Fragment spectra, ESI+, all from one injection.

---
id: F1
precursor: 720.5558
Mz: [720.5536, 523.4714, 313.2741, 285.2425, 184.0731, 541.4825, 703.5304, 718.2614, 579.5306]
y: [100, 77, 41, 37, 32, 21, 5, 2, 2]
label: ["C39H79NO8P+ precursor", "C33H63O4+", "C19H37O3+", "C17H33O3+", "C5H15NO4P+", "C33H65O5+", null, null, null]
Call: Tentative composition C39H79NO8P+. A better scan would help confirm this. Confidence 0.89. Eluted at 6.5 min.

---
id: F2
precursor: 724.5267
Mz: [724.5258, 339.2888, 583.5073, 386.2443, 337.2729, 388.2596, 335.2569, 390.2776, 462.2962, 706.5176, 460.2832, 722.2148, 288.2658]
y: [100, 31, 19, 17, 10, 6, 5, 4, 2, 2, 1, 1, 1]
label: ["C41H75NO7P+ precursor", "C21H39O3+", "C39H67O3+", "C20H37NO4P+", "C21H37O3+", "C20H39NO4P+", "C21H35O3+", null, "C23H45NO6P+", "C41H73NO6P+", "C23H43NO6P+", null, null]
Call: A weak lead: PE O-36:5, C41H74NO7P, [M+H]+. Confidence 0.64. Eluted at 6.5 min.

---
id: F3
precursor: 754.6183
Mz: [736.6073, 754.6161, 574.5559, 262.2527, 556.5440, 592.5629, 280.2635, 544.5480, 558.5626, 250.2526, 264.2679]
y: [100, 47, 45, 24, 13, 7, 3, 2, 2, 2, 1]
label: ["C44H82NO7+", "C44H84NO8+ precursor", "C38H72NO2+", "C18H32N+", "C38H70NO+", "C38H74NO3+", null, null, null, null, null]
Call: A weak lead: HexCer 38:2;O2, C44H83NO8, [M+H]+. Confidence 0.65. Eluted at 7.0 min.

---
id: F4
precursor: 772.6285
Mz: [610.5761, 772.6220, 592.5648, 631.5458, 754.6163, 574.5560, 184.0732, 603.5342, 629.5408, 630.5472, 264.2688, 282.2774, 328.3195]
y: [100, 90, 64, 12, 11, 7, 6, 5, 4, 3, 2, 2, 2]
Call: Neutral losses: H2O to 754.6163, C6H10O5 to 610.5761, C6H12O6 to 592.5648. Eluted at 7.0 min.

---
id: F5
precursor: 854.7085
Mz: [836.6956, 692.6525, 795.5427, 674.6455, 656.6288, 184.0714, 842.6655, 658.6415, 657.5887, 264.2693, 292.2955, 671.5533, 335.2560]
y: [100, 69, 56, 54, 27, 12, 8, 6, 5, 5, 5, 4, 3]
label: ["C50H94NO8+", "C44H86NO4+", null, "C44H84NO3+", null, null, null, null, null, "C18H34N+", null, null, null]
Call: Ion C50H96NO9+, likely [M+H]+ of C50H95NO9; structure open. A better scan would help confirm this. Confidence 0.86. Eluted at 8.1 min.

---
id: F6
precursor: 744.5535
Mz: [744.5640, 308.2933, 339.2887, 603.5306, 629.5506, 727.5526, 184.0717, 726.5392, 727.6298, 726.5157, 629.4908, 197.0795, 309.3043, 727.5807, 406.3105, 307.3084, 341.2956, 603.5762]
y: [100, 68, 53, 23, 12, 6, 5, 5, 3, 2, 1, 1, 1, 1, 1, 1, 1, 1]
label: [null, "C20H38NO+", "C21H39O3+", "C39H71O4+", null, null, null, "C41H77NO7P+", null, null, null, null, null, null, null, null, null, null]
Call: Tentative composition C41H79NO8P+. Confidence 0.79. Eluted at 8.9 min.

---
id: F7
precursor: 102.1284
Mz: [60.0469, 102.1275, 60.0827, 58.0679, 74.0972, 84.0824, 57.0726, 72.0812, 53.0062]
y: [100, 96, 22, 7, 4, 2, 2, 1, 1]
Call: Tentative composition C6H16N+. Eluted at 9.7 min.

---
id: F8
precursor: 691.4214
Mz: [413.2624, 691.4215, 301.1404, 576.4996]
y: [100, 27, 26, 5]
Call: Tentative composition C40H60NaO8+. A better scan would help confirm this. Eluted at 9.8 min.

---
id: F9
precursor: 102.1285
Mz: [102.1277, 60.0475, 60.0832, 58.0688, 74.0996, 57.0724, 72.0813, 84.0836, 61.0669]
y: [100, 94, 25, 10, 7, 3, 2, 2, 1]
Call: Tentative composition C6H16N+. Eluted at 10.8 min.

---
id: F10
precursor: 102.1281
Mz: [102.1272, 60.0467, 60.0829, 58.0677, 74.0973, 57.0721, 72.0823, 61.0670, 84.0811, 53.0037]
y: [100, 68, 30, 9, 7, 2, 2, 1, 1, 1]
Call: Tentative composition C6H16N+. May be an in-source fragment. Eluted at 11.1 min.

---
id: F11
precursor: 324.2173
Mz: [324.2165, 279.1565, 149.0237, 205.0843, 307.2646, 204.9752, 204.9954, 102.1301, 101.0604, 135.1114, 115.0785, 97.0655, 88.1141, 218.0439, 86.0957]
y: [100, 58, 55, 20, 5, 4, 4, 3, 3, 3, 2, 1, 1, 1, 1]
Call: Tentative composition C18H30NO4+. The call may need more than this one scan. Eluted at 11.1 min.

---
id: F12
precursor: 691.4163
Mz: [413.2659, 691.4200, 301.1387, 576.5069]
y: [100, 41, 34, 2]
label: [null, "C40H60NaO8+ precursor", "C16H22NaO4+", null]
Call: Tentative composition C40H60NaO8+. Confidence 0.64. Eluted at 11.4 min.

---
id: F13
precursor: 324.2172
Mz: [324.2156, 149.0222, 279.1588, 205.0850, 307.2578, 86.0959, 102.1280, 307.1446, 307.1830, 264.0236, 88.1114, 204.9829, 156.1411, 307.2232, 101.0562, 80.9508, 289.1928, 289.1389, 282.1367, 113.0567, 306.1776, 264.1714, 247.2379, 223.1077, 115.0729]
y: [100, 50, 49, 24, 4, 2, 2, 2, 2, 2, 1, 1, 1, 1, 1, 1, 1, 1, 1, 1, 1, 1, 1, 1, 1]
label: ["C18H30NO4+ precursor", "C8H5O3+", "C16H23O4+", null, null, "C5H12N+", "C6H16N+", null, null, null, null, null, null, null, null, null, null, null, null, null, null, null, null, null, null]
Call: Composition C18H30NO4+; not identified further. A better scan would help confirm this. Confidence 0.96. Eluted at 11.6 min.

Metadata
Source: Mus musculus
Study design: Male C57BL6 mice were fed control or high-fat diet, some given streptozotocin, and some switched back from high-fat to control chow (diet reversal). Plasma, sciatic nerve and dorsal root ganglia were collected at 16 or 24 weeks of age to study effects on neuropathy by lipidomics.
Time: 16 weeks of age
Treatment: control diet
Material: sciatic nerve
Strain: C57BL/6
Study: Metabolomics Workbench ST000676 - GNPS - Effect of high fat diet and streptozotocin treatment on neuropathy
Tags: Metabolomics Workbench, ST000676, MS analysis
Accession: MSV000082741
